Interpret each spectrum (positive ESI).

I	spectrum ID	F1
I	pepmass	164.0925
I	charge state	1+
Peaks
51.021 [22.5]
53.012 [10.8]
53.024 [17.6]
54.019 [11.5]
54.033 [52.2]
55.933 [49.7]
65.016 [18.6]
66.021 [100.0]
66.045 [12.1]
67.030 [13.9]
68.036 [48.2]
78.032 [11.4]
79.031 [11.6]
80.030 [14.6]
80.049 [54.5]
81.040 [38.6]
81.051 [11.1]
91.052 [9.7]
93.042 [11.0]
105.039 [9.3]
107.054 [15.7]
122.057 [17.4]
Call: Ion C7H10N5+, likely [M+H]+ of C7H9N5; structure open. It comes off at 0.7 min.
Candidates, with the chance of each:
3,9-dimethyladenine, Cn1cnc2c(N)nc[n+](C)c21 as [M]+ 0.10
5,7-dimethyl-[1,2,4]triazolo[1,5-a]pyrimidin-2-amine, Cc1cc(C)n2nc(N)nc2n1 as [M+H]+ 0.09
something else 0.81
Fragment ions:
51.021 C4H3+
53.012 C2HN2+
54.033 C3H4N+
67.030 C3H3N2+
78.032 C5H4N+
80.049 C5H6N+

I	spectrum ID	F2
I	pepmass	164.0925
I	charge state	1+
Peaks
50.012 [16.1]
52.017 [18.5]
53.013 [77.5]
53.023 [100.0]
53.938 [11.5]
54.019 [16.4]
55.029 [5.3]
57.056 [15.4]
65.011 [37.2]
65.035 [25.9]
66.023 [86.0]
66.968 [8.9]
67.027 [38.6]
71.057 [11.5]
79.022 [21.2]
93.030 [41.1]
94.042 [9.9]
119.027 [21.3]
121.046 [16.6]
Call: The ion is C7H10N5+. This scan alone may not settle the call. Much of the strong signal is not assigned to this ion. It comes off at 0.6 min.

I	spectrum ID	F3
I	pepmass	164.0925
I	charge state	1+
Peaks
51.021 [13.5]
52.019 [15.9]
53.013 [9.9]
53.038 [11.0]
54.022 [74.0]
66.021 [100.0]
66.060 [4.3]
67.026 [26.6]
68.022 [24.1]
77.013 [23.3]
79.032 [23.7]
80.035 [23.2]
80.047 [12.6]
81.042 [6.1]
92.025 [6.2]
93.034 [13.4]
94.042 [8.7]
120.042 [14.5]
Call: [M+H]+ of C7H9N5; best candidate, uncertain: 6-dimethylaminopurine, CN(C)c1ncnc2nc[nH]c12. It comes off at 0.6 min.
Candidates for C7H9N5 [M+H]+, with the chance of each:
6-dimethylaminopurine, CN(C)c1ncnc2nc[nH]c12 0.53
N,N-dimethylpurin-4-amine, CN(C)C12N=CN=CC1=NC=N2 0.03
something else 0.44
Fragment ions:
52.019 C3H2N+
53.013 C2HN2+
53.038 C4H5+
77.013 C4HN2+
92.025 C4H2N3+

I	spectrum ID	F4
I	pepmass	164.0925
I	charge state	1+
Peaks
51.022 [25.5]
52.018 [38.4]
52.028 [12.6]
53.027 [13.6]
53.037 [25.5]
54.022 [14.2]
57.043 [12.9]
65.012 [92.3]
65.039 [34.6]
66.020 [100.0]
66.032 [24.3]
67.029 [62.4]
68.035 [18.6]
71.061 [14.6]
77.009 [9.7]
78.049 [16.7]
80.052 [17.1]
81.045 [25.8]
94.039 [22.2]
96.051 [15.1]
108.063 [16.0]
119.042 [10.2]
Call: [M+H]+ of C7H9N5, probably 6-dimethylaminopurine, CN(C)c1ncnc2nc[nH]c12. It comes off at 0.7 min.
Candidates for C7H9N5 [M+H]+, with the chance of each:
6-dimethylaminopurine, CN(C)c1ncnc2nc[nH]c12 0.77
N'-(5-cyano-1H-imidazol-4-yl)-N,N-dimethylmethanimidamide, CN(C)C=Nc1nc[nH]c1C#N 0.05
N,N-dimethylpyrazolo[1,5-a][1,3,5]triazin-4-amine, CN(C)c1ncnc2ccnn12 0.04
something else 0.14
Fragment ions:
51.022 C4H3+
52.018 C3H2N+
57.043 C2H5N2+
65.012 C3HN2+
67.029 C3H3N2+
71.061 C3H7N2+
81.045 C4H5N2+
94.039 C4H4N3+

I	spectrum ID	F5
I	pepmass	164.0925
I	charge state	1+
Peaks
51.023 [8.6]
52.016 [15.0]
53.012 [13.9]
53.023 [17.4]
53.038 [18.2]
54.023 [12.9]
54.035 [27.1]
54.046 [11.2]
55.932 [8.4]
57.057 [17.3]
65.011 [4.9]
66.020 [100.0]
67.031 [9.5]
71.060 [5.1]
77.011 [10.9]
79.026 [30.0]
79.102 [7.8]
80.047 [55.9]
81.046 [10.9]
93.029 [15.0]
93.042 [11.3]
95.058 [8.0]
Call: Ion C7H10N5+, likely [M+H]+ of C7H9N5; structure open. It comes off at 0.7 min.
Candidates, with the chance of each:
3,9-dimethyladenine, Cn1cnc2c(N)nc[n+](C)c21 as [M]+ 0.09
5,7-dimethyl-[1,2,4]triazolo[1,5-a]pyrimidin-2-amine, Cc1cc(C)n2nc(N)nc2n1 as [M+H]+ 0.08
something else 0.83
Fragment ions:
51.023 C4H3+
53.012 C2HN2+
53.038 C4H5+
54.035 C3H4N+
71.060 C3H7N2+
81.046 C4H5N2+

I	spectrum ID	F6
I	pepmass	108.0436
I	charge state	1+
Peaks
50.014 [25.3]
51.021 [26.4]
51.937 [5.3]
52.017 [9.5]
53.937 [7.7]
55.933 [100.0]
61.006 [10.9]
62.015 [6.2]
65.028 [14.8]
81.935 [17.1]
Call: Tentative composition C6H6NO+. This scan alone may not settle the call. Much of the strong signal is not assigned to this ion. It comes off at 0.8 min.

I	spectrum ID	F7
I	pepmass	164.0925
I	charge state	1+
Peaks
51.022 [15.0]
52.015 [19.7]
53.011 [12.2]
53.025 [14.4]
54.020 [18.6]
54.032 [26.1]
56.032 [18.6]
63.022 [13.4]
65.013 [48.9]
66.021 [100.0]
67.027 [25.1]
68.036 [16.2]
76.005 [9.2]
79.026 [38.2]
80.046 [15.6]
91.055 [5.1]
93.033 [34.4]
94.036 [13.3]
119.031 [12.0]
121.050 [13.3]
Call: [M+H]+ of C7H9N5; best candidate, uncertain: 6-dimethylaminopurine, CN(C)c1ncnc2nc[nH]c12. It comes off at 0.7 min.
Candidates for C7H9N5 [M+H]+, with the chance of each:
6-dimethylaminopurine, CN(C)c1ncnc2nc[nH]c12 0.54
N,N-dimethylpurin-4-amine, CN(C)C12N=CN=CC1=NC=N2 0.05
something else 0.41
Fragment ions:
51.022 C4H3+
54.032 C3H4N+
65.013 C3HN2+
121.050 C5H5N4+

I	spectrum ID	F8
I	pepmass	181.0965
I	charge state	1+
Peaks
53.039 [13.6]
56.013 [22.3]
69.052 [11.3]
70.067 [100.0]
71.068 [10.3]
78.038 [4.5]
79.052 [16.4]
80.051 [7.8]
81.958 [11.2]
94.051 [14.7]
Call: The ion is C9H13N2O2+. This scan alone may not settle the call. Much of the strong signal is not assigned to this ion. It comes off at 0.6 min.

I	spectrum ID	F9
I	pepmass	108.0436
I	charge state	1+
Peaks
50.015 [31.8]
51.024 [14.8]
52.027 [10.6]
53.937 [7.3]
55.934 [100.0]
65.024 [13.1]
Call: The ion is C6H6NO+. This scan alone may not settle the call. Much of the strong signal is not assigned to this ion. It comes off at 0.8 min.

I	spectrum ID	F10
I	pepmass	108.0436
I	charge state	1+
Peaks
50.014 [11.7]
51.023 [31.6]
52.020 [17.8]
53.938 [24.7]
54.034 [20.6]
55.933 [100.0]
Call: Tentative composition C6H6NO+. This scan alone may not settle the call. Much of the strong signal is not assigned to this ion. It comes off at 0.8 min.

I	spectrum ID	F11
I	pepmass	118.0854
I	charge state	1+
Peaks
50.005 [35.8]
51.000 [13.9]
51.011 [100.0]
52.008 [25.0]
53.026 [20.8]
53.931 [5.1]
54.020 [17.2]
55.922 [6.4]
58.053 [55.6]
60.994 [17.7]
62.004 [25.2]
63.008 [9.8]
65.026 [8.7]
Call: The ion is C5H12NO2+. This scan alone may not settle the call. Much of the strong signal is not assigned to this ion. It comes off at 0.9 min.

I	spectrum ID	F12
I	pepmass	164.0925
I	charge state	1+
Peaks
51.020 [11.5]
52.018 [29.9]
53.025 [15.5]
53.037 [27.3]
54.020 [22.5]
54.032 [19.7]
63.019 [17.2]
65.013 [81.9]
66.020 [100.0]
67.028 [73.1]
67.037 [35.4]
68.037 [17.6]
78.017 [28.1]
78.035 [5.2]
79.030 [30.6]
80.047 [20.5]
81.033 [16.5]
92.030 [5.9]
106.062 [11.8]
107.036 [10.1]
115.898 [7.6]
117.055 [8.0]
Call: Ion C7H10N5+, likely [M+H]+ of C7H9N5; structure open. It comes off at 0.7 min.
Fragment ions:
52.018 C3H2N+
53.037 C4H5+
54.032 C3H4N+
65.013 C3HN2+
67.028 C3H3N2+
79.030 C4H3N2+
107.036 C4H3N4+

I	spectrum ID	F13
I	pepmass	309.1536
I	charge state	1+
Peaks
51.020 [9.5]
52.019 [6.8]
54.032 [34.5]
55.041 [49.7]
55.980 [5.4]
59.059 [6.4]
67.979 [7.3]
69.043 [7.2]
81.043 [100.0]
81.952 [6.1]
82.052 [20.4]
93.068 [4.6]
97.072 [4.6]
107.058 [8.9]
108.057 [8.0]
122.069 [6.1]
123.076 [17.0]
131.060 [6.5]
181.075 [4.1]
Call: By mass alone: 69.043 C3H5N2+, 59.059 C2H7N2+, 52.019 C3H2N+. No formula scored well. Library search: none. It comes off at 0.7 min.

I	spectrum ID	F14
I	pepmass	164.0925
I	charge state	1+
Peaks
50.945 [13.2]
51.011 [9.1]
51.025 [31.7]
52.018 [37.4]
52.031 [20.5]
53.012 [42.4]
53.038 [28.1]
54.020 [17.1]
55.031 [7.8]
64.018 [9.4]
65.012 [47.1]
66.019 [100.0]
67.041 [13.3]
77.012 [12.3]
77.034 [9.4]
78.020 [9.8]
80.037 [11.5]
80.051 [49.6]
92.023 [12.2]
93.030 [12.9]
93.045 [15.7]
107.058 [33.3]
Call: Tentative composition C7H10N5+. It comes off at 0.7 min.
Fragment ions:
52.018 C3H2N+
53.012 C2HN2+
53.038 C4H5+
64.018 C4H2N+
65.012 C3HN2+
77.012 C4HN2+
80.051 C5H6N+
92.023 C4H2N3+
93.045 C5H5N2+

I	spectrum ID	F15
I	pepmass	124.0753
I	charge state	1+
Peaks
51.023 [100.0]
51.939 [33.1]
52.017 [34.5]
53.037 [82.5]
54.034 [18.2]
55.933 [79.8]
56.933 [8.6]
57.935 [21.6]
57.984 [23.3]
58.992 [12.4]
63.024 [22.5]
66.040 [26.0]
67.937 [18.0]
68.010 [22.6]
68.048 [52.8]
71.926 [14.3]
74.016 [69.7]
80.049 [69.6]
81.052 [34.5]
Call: Ion C7H10NO+, likely [M+H]+ of C7H9NO; structure open. This scan alone may not settle the call. It comes off at 0.7 min.
Fragment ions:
51.023 C4H3+
52.017 C3H2N+
53.037 C4H5+
54.034 C3H4N+
63.024 C5H3+
68.048 C4H6N+
80.049 C5H6N+

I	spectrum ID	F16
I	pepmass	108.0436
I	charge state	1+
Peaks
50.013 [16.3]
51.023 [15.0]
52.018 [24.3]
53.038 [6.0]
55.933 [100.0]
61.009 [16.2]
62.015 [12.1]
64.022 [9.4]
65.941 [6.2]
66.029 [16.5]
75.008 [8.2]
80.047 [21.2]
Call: Tentative composition C6H6NO+. This scan alone may not settle the call. Much of the strong signal is not assigned to this ion. It comes off at 0.8 min.

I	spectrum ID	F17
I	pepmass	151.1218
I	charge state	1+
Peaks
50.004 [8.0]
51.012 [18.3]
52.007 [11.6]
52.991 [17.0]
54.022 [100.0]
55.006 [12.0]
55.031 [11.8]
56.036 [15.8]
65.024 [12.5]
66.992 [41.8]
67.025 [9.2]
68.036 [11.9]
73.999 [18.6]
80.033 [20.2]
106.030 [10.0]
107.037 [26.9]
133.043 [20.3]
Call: Tentative composition C9H15N2+. This scan alone may not settle the call. Much of the strong signal is not assigned to this ion. It comes off at 0.8 min.

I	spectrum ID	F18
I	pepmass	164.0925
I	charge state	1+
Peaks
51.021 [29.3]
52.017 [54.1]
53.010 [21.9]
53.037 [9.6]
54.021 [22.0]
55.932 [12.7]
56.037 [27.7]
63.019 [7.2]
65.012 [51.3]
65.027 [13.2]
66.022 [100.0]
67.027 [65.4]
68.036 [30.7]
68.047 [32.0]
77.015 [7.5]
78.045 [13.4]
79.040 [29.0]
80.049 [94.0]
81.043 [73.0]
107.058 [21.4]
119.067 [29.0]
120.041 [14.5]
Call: Tentative composition C7H10N5+. It comes off at 0.7 min.
Candidates, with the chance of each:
3,9-dimethyladenine, Cn1cnc2c(N)nc[n+](C)c21 as [M]+ 0.23
5,7-dimethyl-[1,2,4]triazolo[1,5-a]pyrimidin-2-amine, Cc1cc(C)n2nc(N)nc2n1 as [M+H]+ 0.13
something else 0.64
Fragment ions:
52.017 C3H2N+
53.037 C4H5+
65.012 C3HN2+
77.015 C4HN2+
80.049 C5H6N+
81.043 C4H5N2+

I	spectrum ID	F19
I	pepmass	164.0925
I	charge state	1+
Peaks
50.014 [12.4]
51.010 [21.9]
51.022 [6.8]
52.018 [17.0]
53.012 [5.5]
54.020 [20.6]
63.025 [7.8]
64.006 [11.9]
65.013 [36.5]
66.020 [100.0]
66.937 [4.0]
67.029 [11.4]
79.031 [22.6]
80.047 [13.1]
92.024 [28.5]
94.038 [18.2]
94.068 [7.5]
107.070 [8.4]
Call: [M+H]+ of C7H9N5; best candidate, uncertain: 6-dimethylaminopurine, CN(C)c1ncnc2nc[nH]c12. It comes off at 0.6 min.
Candidates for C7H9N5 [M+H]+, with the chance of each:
6-dimethylaminopurine, CN(C)c1ncnc2nc[nH]c12 0.53
N,N-dimethylpurin-4-amine, CN(C)C12N=CN=CC1=NC=N2 0.05
something else 0.42
Fragment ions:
51.022 C4H3+
52.018 C3H2N+
65.013 C3HN2+
67.029 C3H3N2+
92.024 C4H2N3+
94.038 C4H4N3+

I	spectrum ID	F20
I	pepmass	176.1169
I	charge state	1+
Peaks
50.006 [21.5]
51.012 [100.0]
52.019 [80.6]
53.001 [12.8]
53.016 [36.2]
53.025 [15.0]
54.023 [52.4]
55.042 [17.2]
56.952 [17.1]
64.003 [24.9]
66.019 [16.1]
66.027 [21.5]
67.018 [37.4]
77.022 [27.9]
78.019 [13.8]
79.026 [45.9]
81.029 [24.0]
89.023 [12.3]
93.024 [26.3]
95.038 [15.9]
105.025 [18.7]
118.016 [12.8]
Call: Tentative composition C10H14N3+. This scan alone may not settle the call. Much of the strong signal is not assigned to this ion. It comes off at 0.8 min.

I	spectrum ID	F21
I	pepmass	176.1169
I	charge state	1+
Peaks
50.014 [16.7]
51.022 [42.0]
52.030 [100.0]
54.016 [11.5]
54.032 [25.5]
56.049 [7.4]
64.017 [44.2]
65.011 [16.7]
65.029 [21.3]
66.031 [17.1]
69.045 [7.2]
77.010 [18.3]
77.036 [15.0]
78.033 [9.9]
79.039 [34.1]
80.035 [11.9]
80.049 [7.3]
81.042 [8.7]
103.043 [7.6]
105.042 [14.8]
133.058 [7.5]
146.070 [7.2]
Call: Ion C10H14N3+, likely [M+H]+ of C10H13N3; structure open. This scan alone may not settle the call. It comes off at 0.8 min.
Fragment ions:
51.022 C4H3+
56.049 C3H6N+
64.017 C4H2N+
69.045 C3H5N2+
78.033 C5H4N+
80.049 C5H6N+
146.070 C8H8N3+

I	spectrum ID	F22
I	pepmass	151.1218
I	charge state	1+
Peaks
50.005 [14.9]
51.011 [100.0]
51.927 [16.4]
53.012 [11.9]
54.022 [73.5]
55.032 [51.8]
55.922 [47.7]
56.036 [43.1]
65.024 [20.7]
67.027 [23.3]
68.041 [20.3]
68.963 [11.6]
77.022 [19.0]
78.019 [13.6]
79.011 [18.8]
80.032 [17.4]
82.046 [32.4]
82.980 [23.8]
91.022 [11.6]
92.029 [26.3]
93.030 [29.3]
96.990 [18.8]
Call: Tentative composition C9H15N2+. This scan alone may not settle the call. Much of the strong signal is not assigned to this ion. It comes off at 0.9 min.

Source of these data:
Source: Antarctic bacteria
Mass spectrometer: Agilent QTOF
Study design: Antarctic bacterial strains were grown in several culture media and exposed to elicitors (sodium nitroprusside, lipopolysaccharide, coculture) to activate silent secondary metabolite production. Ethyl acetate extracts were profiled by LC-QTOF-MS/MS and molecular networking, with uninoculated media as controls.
Sample: medium: M2
Dataset: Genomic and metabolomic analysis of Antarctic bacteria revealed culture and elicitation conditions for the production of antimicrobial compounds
